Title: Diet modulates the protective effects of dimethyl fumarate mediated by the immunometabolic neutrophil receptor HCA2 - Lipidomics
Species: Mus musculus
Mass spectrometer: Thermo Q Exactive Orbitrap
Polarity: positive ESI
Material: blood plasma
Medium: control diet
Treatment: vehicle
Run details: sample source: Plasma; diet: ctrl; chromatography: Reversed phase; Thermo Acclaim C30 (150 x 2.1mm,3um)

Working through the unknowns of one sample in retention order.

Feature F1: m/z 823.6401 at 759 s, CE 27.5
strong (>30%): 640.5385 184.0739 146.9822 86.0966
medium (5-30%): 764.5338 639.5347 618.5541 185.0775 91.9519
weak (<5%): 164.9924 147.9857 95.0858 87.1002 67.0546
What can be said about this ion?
Probably PC O-40:5, C48H88NO7P, as [M+H]+. What was isolated is the M+1 isotope of that ion. The spectrum may be mixed.

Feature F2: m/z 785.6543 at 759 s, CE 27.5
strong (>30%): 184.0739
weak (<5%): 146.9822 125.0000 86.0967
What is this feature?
Likely formula C45H89N2O6P ([M+H]+, ion C45H90N2O6P+).
Peaks:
- m/z 184.0739 C5H15NO4P+

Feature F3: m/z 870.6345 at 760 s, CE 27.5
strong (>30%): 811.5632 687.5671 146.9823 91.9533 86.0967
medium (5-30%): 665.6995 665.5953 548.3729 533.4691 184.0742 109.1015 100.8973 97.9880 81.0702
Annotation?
A weak lead: PC O-42:6, C50H90NO7P, [M+Na]+.
Peaks:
- m/z 81.0702 C6H9+
- m/z 86.0967 C5H12N+
- m/z 97.9880 C3NO3+
- m/z 109.1015 C8H13+
- m/z 146.9823 C2H5NaO4P+
- m/z 811.5632 C47H81NaO7P+ loss of C3H9N

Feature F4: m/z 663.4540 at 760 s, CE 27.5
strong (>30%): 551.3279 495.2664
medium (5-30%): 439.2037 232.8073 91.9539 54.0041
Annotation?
[M+H]+ of C42H63O4P; probably Tris(2,4-di-tert-butylphenyl)phosphate, CC(C)(C)c1ccc(OP(=O)(Oc2ccc(C(C)(C)C)cc2C(C)(C)C)Oc2ccc(C(C)(C)C)cc2C(C)(C)C)c(C(C)(C)C)c1 or a near isomer. Likely class: Organic phosphoric acids and derivatives.
Peaks:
- m/z 439.2037 C26H32O4P+
- m/z 495.2664 C30H40O4P+
- m/z 551.3279 C34H48O4P+
Ranked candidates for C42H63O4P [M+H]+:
- Tris(2,4-di-tert-butylphenyl)phosphate, CC(C)(C)c1ccc(OP(=O)(Oc2ccc(C(C)(C)C)cc2C(C)(C)C)Oc2ccc(C(C)(C)C)cc2C(C)(C)C)c(C(C)(C)C)c1: 0.38
- tris(3,5-ditert-butylphenyl) phosphate, CC(C)(C)c1cc(OP(=O)(Oc2cc(C(C)(C)C)cc(C(C)(C)C)c2)Oc2cc(C(C)(C)C)cc(C(C)(C)C)c2)cc(C(C)(C)C)c1: 0.04
- none of these: 0.58

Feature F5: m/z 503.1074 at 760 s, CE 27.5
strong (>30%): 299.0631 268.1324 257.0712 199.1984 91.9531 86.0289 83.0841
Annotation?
Likely siloxane background ion. A better scan would help confirm this.

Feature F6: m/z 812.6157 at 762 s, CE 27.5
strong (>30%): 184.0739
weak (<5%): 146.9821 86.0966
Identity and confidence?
Likely formula C46H86NO8P ([M+H]+, ion C46H87NO8P+).
Peaks:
- m/z 86.0966 C5H12N+
- m/z 184.0739 C5H15NO4P+

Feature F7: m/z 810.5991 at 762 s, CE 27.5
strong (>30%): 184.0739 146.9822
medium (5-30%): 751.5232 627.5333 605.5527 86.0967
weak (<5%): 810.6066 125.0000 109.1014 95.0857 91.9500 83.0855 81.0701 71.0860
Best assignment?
A weak lead: PC 38:4, C46H84NO8P, [M+H]+. The call may need more than this one scan.
Peaks:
- m/z 86.0967 C5H12N+
- m/z 184.0739 C5H15NO4P+
- m/z 605.5527 C39H73O4+
- m/z 810.6066 precursor

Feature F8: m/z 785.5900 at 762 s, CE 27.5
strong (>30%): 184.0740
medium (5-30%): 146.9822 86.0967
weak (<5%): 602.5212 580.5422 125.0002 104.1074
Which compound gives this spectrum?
Ion formula probably C42H84NNaO8P+. What was isolated is the M+1 isotope of that ion. The spectrum may be mixed.

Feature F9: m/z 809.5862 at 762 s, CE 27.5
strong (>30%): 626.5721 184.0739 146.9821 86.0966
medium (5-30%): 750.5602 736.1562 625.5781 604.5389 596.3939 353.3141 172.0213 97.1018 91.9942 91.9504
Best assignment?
Ion formula probably C46H83NO8P+. What was isolated is the M+1 isotope of that ion.

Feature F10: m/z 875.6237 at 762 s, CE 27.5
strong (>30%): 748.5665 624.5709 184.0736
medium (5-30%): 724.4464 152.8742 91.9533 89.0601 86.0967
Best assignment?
Ion formula probably C48H89N2NaO8P+. This ion alone may not settle the call.
Peaks:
- m/z 86.0967 C5H12N+

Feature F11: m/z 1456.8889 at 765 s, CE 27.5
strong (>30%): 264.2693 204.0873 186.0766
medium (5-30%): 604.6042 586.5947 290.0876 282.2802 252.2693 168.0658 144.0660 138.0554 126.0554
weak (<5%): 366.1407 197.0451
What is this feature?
Likely formula C71H129N3O27 ([M+H]+, ion C71H130N3O27+). Likely class: Sphingolipids.
Peaks:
- m/z 126.0554 C6H8NO2+
- m/z 138.0554 C7H8NO2+
- m/z 144.0660 C6H10NO3+
- m/z 168.0658 C8H10NO3+
- m/z 186.0766 C8H12NO4+
- m/z 204.0873 C8H14NO5+
- m/z 252.2693 C17H34N+
- m/z 264.2693 C18H34N+
- m/z 282.2802 C18H36NO+
- m/z 290.0876 C11H16NO8+
- m/z 366.1407 C14H24NO10+
Ranked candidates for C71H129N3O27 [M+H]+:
- CCCCCCCCCCCCCC=CC(O)C(COC1OC(CO)C(OC2OC(CO)C(OC3OC(CO)C(O)C(O)C3NC(C)=O)C(OC3(C(=O)O)CC(O)C(NC(=O)CO)C(C(O)C(O)CO)O3)C2O)C(O)C1O)NC(=O)CCCCCCCCCCCCCCCCCCCCC: 0.46
- none of these: 0.54

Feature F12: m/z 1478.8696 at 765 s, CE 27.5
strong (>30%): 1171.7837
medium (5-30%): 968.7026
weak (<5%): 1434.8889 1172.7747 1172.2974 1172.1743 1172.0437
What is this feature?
Likely formula C71H129N3O27 ([M+Na]+, ion C71H129N3NaO27+).
Peaks:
- m/z 1434.8889 C70H129N3NaO25+ loss of CO2
Ranked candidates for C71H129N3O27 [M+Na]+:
- CCCCCCCCCCCCCC=CC(O)C(COC1OC(CO)C(OC2OC(CO)C(OC3OC(CO)C(O)C(O)C3NC(C)=O)C(OC3(C(=O)O)CC(O)C(NC(=O)CO)C(C(O)C(O)CO)O3)C2O)C(O)C1O)NC(=O)CCCCCCCCCCCCCCCCCCCCC: 0.46
- none of these: 0.54

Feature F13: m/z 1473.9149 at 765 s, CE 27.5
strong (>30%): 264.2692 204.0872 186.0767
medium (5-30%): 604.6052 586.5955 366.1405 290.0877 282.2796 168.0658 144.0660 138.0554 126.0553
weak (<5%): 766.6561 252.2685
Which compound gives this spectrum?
Ion formula probably C71H133N4O27+.
Peaks:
- m/z 126.0553 C6H8NO2+
- m/z 138.0554 C7H8NO2+
- m/z 144.0660 C6H10NO3+
- m/z 168.0658 C8H10NO3+
- m/z 186.0767 C8H12NO4+
- m/z 204.0872 C8H14NO5+
- m/z 252.2685 C17H34N+
- m/z 264.2692 C18H34N+
- m/z 282.2796 C18H36NO+
- m/z 290.0877 C11H16NO8+
- m/z 366.1405 C14H24NO10+

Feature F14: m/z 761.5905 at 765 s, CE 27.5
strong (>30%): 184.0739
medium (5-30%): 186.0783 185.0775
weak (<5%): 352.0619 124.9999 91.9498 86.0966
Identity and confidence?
Probably PC 34:1, C42H82NO8P, as [M+H]+. What was isolated is the M+1 isotope of that ion. The spectrum may be mixed.

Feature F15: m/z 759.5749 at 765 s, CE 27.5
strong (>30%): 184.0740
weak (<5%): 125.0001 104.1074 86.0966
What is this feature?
Probably PC 34:2, C42H80NO8P, as [M+H]+. What was isolated is the M+1 isotope of that ion. The spectrum may be mixed.

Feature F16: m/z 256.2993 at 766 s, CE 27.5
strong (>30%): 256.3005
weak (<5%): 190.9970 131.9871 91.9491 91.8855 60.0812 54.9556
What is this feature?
Composition C17H38N+; not identified further.

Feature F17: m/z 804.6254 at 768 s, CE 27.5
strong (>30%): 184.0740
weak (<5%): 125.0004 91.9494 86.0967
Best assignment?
Ion formula probably C48H87NO6P+. This ion alone may not settle the call.
Peaks:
- m/z 86.0967 C5H12N+
- m/z 184.0740 C5H15NO4P+

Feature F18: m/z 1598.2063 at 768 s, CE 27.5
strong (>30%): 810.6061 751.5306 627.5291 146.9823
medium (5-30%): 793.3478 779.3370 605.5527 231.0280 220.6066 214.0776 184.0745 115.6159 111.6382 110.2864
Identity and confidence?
Composition C88H172N2NaO16P2+; not identified further. This ion alone may not settle the call. Some main peaks are unassigned, so the spectrum may be mixed.

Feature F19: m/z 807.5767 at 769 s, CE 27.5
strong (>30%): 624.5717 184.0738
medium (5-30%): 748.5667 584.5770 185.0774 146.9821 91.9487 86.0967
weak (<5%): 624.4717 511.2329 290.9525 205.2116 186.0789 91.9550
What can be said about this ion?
A weak lead: PC 38:6, C46H80NO8P, [M+H]+. What was isolated is the M+1 isotope of that ion. The spectrum may be mixed.

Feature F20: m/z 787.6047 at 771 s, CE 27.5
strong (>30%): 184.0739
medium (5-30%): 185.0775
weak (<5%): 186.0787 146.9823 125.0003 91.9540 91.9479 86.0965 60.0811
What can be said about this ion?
Composition C44H85NO8P+; not identified further. Likely class: Glycerophospholipids. What was isolated is the M+1 isotope of that ion.

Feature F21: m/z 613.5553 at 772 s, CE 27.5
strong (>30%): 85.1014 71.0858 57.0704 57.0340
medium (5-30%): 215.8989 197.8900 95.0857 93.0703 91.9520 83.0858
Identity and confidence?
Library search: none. Tentative formulas, best first: C41H73O3+, score 0.85. Top candidate: [M+H]+ of C41H72O3. Under C41H73O3+: main product ions: 95.0857 C7H11+, 93.0703 C7H9+, 85.1014 C6H13+, 83.0858 C6H11+, 71.0858 C5H11+, 57.0704 C4H9+, 57.0340 C3H5O+.

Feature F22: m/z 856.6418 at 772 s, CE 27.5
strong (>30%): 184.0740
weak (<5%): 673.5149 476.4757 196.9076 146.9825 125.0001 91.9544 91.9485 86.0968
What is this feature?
A weak lead: PC 40:3;O, C48H90NO9P, [M+H]+.
Peaks:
- m/z 86.0968 C5H12N+
- m/z 184.0740 C5H15NO4P+

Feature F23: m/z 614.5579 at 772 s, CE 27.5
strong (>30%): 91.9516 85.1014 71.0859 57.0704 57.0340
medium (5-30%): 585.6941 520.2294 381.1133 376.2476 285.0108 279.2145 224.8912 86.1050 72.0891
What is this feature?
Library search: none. No formula scored well. Small ions: 85.1014 C6H13+, 71.0859 C5H11+, 57.0704 C4H9+, 57.0340 C3H5O+.

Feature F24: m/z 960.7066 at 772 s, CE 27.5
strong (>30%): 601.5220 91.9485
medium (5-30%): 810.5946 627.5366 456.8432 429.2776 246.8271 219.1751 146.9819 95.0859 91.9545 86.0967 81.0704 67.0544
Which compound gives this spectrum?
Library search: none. No formula scored well. Small ions: 95.0859 C7H11+, 86.0967 C5H12N+, 81.0704 C6H9+, 67.0544 C5H7+.

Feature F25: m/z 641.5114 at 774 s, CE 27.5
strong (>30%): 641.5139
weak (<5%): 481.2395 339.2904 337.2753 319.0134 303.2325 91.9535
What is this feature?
Likely formula C39H70O5 ([M+Na]+, ion C39H70NaO5+). Likely class: Glycerolipids. A better scan would help confirm this.
Peaks:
- m/z 337.2753 C21H37O3+
- m/z 641.5139 precursor

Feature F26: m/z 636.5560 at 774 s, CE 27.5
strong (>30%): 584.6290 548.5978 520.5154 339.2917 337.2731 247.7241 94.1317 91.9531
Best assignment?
Likely formula C39H70O5 ([M+NH4]+, ion C39H74NO5+). Some main peaks are unassigned, so the spectrum may be mixed.

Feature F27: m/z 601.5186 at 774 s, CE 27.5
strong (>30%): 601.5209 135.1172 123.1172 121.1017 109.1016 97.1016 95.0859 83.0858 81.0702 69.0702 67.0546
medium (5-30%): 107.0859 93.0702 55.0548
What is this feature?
Likely formula C39H70O5 ([M+H-H2O]+, ion C39H69O4+). Likely class: Glycerolipids.
Peaks:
- m/z 55.0548 C4H7+
- m/z 67.0546 C5H7+
- m/z 69.0702 C5H9+
- m/z 81.0702 C6H9+
- m/z 83.0858 C6H11+
- m/z 93.0702 C7H9+
- m/z 95.0859 C7H11+
- m/z 97.1016 C7H13+
- m/z 107.0859 C8H11+
- m/z 109.1016 C8H13+
- m/z 121.1017 C9H13+
- m/z 123.1172 C9H15+
- m/z 135.1172 C10H15+
- m/z 601.5209 precursor

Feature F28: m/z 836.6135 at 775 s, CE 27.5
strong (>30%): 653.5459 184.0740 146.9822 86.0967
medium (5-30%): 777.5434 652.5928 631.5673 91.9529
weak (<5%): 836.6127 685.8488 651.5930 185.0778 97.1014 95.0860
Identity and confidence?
Likely formula C46H88NO8P ([M+Na]+, ion C46H88NNaO8P+). Likely class: Glycerophospholipids.
Peaks:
- m/z 86.0967 C5H12N+
- m/z 146.9822 C2H5NaO4P+
- m/z 777.5434 C43H79NaO8P+ loss of C3H9N
- m/z 836.6127 precursor

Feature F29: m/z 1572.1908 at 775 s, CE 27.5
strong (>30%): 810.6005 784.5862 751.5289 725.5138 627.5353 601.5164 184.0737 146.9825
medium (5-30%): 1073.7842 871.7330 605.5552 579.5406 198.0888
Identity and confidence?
Composition C88H169N2O16P2+; not identified further. This ion alone may not settle the call. Some main peaks are unassigned, so the spectrum may be mixed.
